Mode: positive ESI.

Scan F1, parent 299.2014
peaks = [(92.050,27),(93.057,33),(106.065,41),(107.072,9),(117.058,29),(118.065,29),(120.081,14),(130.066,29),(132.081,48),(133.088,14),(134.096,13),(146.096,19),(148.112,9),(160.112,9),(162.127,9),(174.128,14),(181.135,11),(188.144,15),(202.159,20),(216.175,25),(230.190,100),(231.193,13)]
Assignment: By mass alone: 106.065 C7H8N+, 92.050 C6H6N+. Elutes at 8.8 min.

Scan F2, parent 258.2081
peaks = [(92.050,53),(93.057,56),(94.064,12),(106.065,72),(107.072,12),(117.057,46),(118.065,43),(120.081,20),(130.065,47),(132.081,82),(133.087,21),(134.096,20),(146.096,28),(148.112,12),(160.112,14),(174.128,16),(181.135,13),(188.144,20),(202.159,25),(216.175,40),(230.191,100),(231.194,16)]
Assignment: Unassigned. Elutes at 8.8 min.

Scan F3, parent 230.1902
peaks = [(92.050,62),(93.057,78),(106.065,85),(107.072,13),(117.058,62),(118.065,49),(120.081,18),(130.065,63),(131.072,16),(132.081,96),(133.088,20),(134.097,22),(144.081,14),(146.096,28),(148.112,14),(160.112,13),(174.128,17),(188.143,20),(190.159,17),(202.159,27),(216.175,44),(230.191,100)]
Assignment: Likely formula C16H23N ([M+H]+, ion C16H24N+). Elutes at 8.9 min.
Peak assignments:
  m/z 92.050 C6H6N+
  m/z 106.065 C7H8N+
  m/z 118.065 C8H8N+

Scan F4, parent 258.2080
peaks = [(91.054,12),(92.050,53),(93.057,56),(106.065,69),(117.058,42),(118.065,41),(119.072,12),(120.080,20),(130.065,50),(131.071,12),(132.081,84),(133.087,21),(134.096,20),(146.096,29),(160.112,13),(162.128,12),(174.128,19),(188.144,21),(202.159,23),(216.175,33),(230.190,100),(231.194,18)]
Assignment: No confident match or formula. Elutes at 8.9 min.

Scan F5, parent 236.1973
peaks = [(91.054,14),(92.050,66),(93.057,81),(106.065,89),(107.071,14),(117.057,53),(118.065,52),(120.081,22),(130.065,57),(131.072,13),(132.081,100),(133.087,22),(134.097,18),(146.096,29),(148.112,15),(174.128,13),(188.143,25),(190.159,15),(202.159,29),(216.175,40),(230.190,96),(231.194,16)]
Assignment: No confident match or formula. Elutes at 8.9 min.

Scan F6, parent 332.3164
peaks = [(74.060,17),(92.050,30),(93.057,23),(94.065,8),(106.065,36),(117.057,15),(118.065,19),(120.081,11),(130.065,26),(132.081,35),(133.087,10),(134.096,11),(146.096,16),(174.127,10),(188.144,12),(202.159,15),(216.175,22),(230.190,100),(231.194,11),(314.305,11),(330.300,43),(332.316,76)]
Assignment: Ion formula probably C19H42NO3+. A better scan would help confirm this. Elutes at 8.9 min.

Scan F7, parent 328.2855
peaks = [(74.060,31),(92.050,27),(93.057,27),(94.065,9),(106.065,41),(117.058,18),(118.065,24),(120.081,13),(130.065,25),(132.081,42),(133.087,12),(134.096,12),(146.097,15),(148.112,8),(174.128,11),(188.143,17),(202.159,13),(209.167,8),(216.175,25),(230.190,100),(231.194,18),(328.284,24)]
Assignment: Ion formula probably C19H38NO3+. Elutes at 8.9 min.
Peak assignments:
  m/z 74.060 C3H8NO+
  m/z 92.050 C6H6N+
  m/z 94.065 C6H8N+
  m/z 106.065 C7H8N+
  m/z 118.065 C8H8N+
  m/z 328.284 C19H38NO3+ precursor

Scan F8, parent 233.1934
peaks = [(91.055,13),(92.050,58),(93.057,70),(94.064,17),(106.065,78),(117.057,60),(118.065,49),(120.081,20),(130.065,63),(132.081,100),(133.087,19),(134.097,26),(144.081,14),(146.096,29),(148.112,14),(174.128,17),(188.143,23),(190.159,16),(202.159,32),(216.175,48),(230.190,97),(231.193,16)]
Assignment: Unassigned. Elutes at 8.9 min.

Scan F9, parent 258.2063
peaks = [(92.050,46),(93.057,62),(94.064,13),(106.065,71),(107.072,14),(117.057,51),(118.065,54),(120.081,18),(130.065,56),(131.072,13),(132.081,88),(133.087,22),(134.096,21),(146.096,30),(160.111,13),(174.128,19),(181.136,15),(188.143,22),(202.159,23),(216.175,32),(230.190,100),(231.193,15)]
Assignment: No annotation. Elutes at 8.9 min.

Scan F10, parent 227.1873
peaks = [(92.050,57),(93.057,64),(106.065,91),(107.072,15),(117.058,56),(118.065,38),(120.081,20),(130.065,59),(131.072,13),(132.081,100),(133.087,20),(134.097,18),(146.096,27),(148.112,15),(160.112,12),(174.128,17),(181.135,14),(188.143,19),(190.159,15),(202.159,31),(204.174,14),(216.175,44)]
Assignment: Unassigned. Elutes at 8.9 min.

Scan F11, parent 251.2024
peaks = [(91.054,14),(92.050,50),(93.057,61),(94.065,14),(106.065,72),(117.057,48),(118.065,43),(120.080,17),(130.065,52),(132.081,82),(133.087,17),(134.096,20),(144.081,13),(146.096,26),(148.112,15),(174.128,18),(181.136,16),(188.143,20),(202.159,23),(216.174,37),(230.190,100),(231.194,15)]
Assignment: By mass alone: 91.054 C7H7+. Elutes at 8.9 min.

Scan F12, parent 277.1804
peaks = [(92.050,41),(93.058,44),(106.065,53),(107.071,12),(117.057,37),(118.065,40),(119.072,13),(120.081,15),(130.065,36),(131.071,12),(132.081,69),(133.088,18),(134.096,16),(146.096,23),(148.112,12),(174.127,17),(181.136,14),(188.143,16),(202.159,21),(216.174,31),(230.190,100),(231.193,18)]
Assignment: Unassigned. Elutes at 8.9 min.

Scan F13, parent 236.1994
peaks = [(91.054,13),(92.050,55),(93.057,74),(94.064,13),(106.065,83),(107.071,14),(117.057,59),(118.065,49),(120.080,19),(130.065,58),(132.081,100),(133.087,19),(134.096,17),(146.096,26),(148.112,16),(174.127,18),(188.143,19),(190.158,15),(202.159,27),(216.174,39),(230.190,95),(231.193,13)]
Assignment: Likely formula C15H25NO ([M+H]+, ion C15H26NO+). A better scan would help confirm this. Elutes at 9.0 min.
Peak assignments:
  m/z 91.054 C7H7+
  m/z 92.050 C6H6N+
  m/z 94.064 C6H8N+
  m/z 106.065 C7H8N+
  m/z 118.065 C8H8N+
Candidates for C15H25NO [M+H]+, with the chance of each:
  10-pyridin-3-yldecan-1-ol, OCCCCCCCCCCc1cccnc1: 19%
  10-pyridin-2-yldecan-1-ol, OCCCCCCCCCCc1ccccn1: 3%
  none of these: 78%

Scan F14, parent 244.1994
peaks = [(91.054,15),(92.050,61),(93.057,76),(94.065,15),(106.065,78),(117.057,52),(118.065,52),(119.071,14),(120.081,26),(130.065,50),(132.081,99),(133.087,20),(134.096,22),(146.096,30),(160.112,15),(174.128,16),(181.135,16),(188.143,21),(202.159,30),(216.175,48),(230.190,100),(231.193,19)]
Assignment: Not annotated. Elutes at 9.0 min.

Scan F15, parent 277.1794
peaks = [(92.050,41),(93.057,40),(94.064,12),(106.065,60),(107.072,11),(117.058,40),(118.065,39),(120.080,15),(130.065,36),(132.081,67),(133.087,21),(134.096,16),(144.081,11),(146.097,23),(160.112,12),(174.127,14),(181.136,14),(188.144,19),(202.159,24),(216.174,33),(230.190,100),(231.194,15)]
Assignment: Not annotated. Elutes at 9.0 min.

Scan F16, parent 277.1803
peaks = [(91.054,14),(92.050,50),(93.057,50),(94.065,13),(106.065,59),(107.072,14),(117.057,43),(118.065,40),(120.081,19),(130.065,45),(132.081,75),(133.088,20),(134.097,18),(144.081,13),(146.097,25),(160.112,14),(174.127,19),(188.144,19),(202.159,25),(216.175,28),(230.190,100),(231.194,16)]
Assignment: By mass alone: 91.054 C7H7+. Elutes at 9.0 min.

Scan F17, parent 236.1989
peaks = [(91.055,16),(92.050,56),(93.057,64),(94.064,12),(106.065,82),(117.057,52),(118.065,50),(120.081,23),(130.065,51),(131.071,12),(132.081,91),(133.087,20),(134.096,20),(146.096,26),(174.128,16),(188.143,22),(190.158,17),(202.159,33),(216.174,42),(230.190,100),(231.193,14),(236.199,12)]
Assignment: Likely formula C15H25NO ([M+H]+, ion C15H26NO+). Likely class: Pyridines and derivatives. A better scan would help confirm this. Elutes at 9.0 min.
Peak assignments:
  m/z 91.055 C7H7+
  m/z 92.050 C6H6N+
  m/z 94.064 C6H8N+
  m/z 106.065 C7H8N+
  m/z 118.065 C8H8N+
  m/z 236.199 C15H26NO+ precursor
Candidates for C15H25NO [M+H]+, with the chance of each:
  10-pyridin-3-yldecan-1-ol, OCCCCCCCCCCc1cccnc1: 22%
  10-pyridin-2-yldecan-1-ol, OCCCCCCCCCCc1ccccn1: 3%
  none of these: 75%

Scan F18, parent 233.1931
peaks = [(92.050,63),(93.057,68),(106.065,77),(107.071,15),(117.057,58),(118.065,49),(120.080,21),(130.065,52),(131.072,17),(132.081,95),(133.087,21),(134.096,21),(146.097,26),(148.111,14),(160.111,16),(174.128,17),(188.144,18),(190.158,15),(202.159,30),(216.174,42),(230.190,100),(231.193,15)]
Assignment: No confident match or formula. Elutes at 9.0 min.

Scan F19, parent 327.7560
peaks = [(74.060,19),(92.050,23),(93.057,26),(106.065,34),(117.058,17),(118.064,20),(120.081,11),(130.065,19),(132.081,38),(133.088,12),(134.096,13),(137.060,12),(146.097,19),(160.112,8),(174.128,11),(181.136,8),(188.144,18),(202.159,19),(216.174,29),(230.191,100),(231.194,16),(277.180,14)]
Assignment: By mass alone: 106.065 C7H8N+, 92.050 C6H6N+, 74.060 C3H8NO+. Elutes at 9.1 min.

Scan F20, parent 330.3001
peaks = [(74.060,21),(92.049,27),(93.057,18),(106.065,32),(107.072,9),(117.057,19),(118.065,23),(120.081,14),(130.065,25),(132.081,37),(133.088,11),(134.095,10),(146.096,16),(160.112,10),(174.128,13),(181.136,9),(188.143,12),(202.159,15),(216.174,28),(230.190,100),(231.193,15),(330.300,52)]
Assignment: Ion formula probably C19H40NO3+. Elutes at 9.1 min.

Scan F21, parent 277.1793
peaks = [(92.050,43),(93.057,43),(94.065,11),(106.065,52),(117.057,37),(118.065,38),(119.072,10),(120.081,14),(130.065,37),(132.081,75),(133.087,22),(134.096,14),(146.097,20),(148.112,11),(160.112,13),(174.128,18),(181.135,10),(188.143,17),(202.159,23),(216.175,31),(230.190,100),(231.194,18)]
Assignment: Unassigned. Elutes at 9.1 min.

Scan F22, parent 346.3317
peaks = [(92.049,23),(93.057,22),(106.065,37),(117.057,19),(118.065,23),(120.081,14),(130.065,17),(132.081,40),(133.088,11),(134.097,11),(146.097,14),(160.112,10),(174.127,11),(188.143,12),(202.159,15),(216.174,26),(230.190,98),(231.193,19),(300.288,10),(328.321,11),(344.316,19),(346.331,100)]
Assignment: Precursor loses H2O to 328.321. By mass alone: 118.065 C8H8N+, 106.065 C7H8N+, 92.049 C6H6N+. Elutes at 9.1 min.

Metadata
Organism or sample type: Xestospongia (sponge)
Run details: extract: dichloromethane-methanol (1:1); method: C18 reversed phase, positive ESI, Bruker ImpactII Qq-TOF; material: frozen sponge tissue; setting: Solomon Islands
Title: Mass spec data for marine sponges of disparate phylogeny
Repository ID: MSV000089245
